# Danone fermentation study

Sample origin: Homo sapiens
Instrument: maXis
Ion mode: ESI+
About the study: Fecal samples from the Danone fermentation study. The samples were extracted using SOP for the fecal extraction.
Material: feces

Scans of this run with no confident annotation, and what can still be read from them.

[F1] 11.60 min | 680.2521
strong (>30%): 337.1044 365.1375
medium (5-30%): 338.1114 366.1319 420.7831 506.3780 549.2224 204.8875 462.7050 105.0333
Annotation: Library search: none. Formula candidates: C30H43NNaO15+ 0.11.

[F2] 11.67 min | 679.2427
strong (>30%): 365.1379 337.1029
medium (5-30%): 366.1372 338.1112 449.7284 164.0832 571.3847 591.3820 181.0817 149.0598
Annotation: Best ion formula, uncertain: C35H35N8O5S+. This scan alone may not settle the call. Confidence 0.73.
Chance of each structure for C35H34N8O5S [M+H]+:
- 0.15 [C-]#[N+]C(=Cc1cc2c(s1)-c1ccc(N(C)CCOC(=O)NCc3ccc(COc4nc(N)nc5nc[nH]c45)cc3)cc1C2(C)C)C(=O)OC
- 0.08 COC(=O)C(C#N)=Cc1cc2c(s1)-c1ccc(N(C)CCOC(=O)NCc3ccc(COc4nc(N)nc5nc[nH]c45)cc3)cc1C2(C)C
- 0.77 other

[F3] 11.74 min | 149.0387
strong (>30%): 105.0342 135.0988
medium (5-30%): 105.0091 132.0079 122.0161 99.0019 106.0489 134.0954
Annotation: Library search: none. No confident formula.

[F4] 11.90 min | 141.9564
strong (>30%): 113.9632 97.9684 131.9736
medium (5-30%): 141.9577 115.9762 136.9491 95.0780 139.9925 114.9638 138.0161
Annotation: Reads as inorganic or metal-containing ion. Confidence 0.80.

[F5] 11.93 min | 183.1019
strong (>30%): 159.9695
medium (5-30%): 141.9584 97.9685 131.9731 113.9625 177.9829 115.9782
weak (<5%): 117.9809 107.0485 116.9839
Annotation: Reads as inorganic or metal-containing ion. Confidence 0.80.

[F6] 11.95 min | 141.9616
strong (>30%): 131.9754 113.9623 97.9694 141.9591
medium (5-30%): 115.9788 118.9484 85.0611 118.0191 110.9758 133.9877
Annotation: Reads as inorganic or metal-containing ion. Confidence 0.80.

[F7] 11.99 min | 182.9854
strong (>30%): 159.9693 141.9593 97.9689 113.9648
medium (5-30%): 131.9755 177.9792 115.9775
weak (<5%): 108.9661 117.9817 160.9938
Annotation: Reads as inorganic or metal-containing ion. Confidence 0.80.

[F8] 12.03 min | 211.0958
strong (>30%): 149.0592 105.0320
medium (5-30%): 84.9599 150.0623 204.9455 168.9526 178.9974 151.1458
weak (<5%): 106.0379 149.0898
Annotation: Likely 2-(2-Hydroxyethoxy)ethyl benzoate, O=C(OCCOCCO)c1ccccc1 (C11H14O4, [M+H]+). This scan alone may not settle the call. Confidence 0.77.
Chance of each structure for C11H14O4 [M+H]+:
- 0.77 2-(2-Hydroxyethoxy)ethyl benzoate, O=C(OCCOCCO)c1ccccc1
- 0.23 other

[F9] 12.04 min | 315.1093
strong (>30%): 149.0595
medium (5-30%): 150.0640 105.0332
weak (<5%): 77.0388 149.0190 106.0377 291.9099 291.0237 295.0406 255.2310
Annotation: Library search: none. Formula candidates: C15H15N4O4+ 0.31.

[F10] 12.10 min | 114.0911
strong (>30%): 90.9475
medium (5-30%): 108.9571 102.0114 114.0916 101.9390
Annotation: Best ion formula, uncertain: C6H12NO+.

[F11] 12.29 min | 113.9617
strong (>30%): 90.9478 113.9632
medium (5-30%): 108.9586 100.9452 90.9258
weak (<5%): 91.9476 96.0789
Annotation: Reads as inorganic or metal-containing ion. This scan alone may not settle the call. Confidence 0.54.

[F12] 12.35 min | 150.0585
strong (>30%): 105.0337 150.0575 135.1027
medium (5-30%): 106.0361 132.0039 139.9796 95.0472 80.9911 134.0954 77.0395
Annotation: Best ion formula, uncertain: C5H12NO2S+. This spectrum alone may not be enough to confirm it.

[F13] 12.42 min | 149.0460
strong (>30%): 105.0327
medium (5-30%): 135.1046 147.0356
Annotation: C6H5N4O+; most likely C6H4N4O as [M+H]+. No structure assigned. Confidence 0.76.

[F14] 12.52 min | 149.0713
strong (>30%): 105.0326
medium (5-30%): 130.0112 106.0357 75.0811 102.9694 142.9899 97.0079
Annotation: Composition C8H9N2O+; not identified further. This scan alone may not settle the call. Confidence 0.91.

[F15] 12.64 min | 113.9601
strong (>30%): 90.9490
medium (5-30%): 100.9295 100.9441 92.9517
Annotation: Reads as inorganic or metal-containing ion. This scan alone may not settle the call. Confidence 0.73.

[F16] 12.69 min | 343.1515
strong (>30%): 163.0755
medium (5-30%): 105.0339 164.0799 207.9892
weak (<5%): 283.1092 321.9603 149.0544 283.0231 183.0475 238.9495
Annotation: Likely Di(propylene glycol) dibenzoate, CC(COCC(C)OC(=O)c1ccccc1)OC(=O)c1ccccc1 (C20H22O5, [M+H]+). This scan alone may not settle the call. Confidence 0.75.
Chance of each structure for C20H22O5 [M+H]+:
- 0.75 Di(propylene glycol) dibenzoate, CC(COCC(C)OC(=O)c1ccccc1)OC(=O)c1ccccc1
- 0.04 2-(2-benzoyloxypropoxy)propyl benzoate, CC(COC(=O)c1ccccc1)OCC(C)OC(=O)c1ccccc1
- 0.21 other

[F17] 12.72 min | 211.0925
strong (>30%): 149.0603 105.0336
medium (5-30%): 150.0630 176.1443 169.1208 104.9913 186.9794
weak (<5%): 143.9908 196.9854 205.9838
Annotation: Best ion formula, uncertain: C9H16NaO4+. This spectrum alone may not be enough to confirm it.

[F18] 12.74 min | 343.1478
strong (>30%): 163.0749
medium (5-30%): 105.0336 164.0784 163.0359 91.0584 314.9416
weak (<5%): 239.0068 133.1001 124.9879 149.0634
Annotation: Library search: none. Formula candidates: C13H24N2NaO7+ 0.11.
